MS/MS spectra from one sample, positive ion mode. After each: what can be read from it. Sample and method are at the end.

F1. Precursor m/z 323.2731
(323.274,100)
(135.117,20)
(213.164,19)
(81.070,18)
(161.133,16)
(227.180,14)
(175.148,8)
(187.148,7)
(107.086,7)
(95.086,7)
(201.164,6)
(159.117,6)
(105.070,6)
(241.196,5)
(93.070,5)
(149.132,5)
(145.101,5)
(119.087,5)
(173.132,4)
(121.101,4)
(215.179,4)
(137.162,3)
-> Best ion formula, uncertain: C24H35+. Confidence 0.90. Retention 5.6 min.
Assigned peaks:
  81.070: C6H9+
  93.070: C7H9+
  95.086: C7H11+
  105.070: C8H9+
  107.086: C8H11+
  121.101: C9H13+
  135.117: C10H15+
  145.101: C11H13+
  149.132: C11H17+
  159.117: C12H15+
  161.133: C12H17+
  173.132: C13H17+
  175.148: C13H19+
  187.148: C14H19+
  201.164: C15H21+
  213.164: C16H21+
  215.179: C16H23+
  227.180: C17H23+
  241.196: C18H25+
  323.274: C24H35+ (precursor)

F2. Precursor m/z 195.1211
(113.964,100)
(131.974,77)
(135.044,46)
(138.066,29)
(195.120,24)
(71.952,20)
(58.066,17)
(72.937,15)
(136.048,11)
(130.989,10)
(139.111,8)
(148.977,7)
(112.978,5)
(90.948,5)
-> Best ion formula, uncertain: C11H16NO2+. What was isolated is the M+1 isotope of that ion. Retention 6.2 min.

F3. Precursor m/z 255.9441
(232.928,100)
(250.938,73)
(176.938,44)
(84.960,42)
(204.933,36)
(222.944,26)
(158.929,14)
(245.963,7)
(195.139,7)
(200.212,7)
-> Likely inorganic or metal-containing ion. Confidence 0.80. Retention 6.2 min.

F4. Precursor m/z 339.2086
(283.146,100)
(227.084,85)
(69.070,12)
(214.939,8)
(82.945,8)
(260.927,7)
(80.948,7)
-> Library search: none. Formula candidates: C20H32ClO2+ (67% of fragment height). Precursor loses C4H8 to 283.146. Retention 6.8 min.

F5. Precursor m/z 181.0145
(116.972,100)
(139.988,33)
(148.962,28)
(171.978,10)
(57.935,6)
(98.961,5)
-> Likely inorganic or metal-containing ion. Confidence 0.80. Retention 8.4 min.

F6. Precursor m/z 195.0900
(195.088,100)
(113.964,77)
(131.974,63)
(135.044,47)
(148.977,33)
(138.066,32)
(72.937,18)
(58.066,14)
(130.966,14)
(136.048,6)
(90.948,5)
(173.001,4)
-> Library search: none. Formula: undetermined. Retention 9.0 min.

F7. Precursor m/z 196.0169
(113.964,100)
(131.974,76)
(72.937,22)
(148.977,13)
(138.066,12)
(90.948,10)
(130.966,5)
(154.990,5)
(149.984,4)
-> Likely inorganic or metal-containing ion. Confidence 0.80. Retention 9.0 min.

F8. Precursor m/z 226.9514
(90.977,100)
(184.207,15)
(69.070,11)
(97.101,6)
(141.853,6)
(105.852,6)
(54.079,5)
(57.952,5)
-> Likely salt cluster ion: C3HO4F3Na3+. Confidence 0.95. Retention 9.1 min.

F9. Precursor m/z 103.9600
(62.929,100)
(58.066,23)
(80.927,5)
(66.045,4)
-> Likely inorganic or metal-containing ion. Confidence 0.65. Retention 9.3 min.

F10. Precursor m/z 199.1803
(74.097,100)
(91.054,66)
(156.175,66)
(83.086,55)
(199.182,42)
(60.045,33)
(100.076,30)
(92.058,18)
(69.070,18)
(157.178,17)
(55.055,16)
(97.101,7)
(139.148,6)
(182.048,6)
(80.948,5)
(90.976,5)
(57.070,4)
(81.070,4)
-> Ion C11H23N2O+, likely [M+H]+ of C11H22N2O; structure open. Confidence 0.85. Retention 11.8 min.
Assigned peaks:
  55.055: C4H7+
  57.070: C4H9+
  60.045: C2H6NO+
  69.070: C5H9+
  74.097: C4H12N+
  81.070: C6H9+
  83.086: C6H11+
  91.054: C7H7+
  97.101: C7H13+
  100.076: C5H10NO+
  139.148: C10H19+
  156.175: C10H22N+
  199.182: C11H23N2O+ (precursor)

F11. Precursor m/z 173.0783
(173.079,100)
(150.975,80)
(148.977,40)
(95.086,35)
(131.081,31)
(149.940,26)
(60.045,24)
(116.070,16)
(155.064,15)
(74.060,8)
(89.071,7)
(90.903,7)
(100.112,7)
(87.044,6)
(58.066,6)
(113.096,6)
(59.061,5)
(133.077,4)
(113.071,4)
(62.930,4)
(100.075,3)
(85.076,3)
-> Likely inorganic or metal-containing ion. A better scan would help confirm this. Confidence 0.78. Retention 11.8 min.

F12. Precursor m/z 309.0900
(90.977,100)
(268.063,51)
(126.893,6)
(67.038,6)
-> Best ion formula, uncertain: C17H14ClN4+. Much of the strong signal is not assigned to this ion. Retention 11.8 min.

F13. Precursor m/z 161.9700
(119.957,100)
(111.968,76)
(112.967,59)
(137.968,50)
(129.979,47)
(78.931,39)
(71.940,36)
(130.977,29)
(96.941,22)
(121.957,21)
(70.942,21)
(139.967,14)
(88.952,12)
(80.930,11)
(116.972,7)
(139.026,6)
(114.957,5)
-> Likely inorganic or metal-containing ion. Confidence 0.80. Retention 11.9 min.

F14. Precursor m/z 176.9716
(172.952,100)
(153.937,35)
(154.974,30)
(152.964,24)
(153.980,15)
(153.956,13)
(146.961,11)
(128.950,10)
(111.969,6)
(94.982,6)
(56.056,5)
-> Likely inorganic or metal-containing ion. Confidence 0.80. Retention 12.1 min.

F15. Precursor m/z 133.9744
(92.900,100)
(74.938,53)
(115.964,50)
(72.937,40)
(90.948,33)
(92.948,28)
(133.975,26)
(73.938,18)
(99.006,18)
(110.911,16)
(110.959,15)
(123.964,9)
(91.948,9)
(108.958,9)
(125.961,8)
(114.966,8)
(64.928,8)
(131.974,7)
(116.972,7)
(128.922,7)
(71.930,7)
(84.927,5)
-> Likely inorganic or metal-containing ion. Confidence 0.80. Retention 12.2 min.

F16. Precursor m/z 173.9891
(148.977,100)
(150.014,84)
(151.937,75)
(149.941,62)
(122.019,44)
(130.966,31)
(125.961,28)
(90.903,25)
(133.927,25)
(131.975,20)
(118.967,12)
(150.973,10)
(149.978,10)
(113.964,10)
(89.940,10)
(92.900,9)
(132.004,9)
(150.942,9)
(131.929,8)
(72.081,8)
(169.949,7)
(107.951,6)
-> Likely inorganic or metal-containing ion. Confidence 0.80. Retention 12.2 min.

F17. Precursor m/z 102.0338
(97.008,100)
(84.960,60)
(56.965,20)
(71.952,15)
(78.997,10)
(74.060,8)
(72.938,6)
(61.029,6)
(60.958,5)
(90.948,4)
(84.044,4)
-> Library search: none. Formula: undetermined. Retention 12.4 min.

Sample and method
Mass spectrometer: Q Exactive
Run type: standard
Material: murideoxycholic acid
Method: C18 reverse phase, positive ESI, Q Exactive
Project: ONR Primary Bile acids
